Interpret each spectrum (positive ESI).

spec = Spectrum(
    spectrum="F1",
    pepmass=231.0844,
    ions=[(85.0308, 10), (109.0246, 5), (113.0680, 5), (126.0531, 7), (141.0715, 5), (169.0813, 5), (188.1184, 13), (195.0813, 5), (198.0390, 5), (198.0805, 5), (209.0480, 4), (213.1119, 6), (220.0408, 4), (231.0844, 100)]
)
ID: Formula: undetermined. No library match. Elutes at 0.5 min.

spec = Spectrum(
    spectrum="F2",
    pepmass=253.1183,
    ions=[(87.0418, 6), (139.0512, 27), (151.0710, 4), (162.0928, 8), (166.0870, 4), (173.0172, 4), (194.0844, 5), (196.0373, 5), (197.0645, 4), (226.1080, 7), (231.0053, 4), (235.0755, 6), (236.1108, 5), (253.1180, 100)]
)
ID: Best ion formula, uncertain: C12H17N2O4+. This scan alone may not settle the call. Elutes at 0.5 min.

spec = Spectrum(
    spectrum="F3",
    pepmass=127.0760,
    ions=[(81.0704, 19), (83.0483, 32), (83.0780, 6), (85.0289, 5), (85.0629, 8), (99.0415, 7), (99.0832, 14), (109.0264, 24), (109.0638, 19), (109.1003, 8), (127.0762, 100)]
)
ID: Best ion formula, uncertain: C7H11O2+. This scan alone may not settle the call. Elutes at 0.6 min.

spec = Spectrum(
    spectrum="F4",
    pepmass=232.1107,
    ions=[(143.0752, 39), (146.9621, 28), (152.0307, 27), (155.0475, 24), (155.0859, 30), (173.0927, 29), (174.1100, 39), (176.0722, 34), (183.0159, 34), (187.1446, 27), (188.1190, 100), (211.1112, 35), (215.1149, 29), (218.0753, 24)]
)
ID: Low-mass fragments fit 155.0859 C12H11+. Formula: undetermined. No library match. Elutes at 0.6 min.

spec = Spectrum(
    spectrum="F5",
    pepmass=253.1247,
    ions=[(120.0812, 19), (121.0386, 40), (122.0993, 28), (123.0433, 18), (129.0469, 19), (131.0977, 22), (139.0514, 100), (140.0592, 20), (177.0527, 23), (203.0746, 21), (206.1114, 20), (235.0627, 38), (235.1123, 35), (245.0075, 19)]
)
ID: Formula: undetermined. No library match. Elutes at 0.6 min.

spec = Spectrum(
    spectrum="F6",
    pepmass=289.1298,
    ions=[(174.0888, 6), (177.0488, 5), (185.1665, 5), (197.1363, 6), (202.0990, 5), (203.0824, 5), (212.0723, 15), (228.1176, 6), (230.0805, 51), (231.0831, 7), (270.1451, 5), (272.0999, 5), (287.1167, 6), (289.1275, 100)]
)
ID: Formula: undetermined. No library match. Elutes at 0.6 min.

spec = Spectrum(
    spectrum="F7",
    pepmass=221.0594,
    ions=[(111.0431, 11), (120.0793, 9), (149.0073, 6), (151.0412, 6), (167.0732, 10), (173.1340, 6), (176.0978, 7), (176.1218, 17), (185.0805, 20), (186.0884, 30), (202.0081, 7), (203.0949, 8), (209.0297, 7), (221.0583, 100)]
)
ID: Best ion formula, uncertain: C10H10ClN4+. This scan alone may not settle the call. Elutes at 0.7 min.

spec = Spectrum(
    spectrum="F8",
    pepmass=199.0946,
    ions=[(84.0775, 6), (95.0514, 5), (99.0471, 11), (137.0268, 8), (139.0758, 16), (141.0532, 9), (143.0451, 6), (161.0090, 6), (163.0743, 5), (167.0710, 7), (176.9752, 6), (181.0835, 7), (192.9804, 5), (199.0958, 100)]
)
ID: Neutral losses: H2O to 181.0835, 2 H2O to 163.0743. Low-mass fragments fit 143.0451 C5H7N2O3+. Formula: undetermined. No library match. Elutes at 0.7 min.
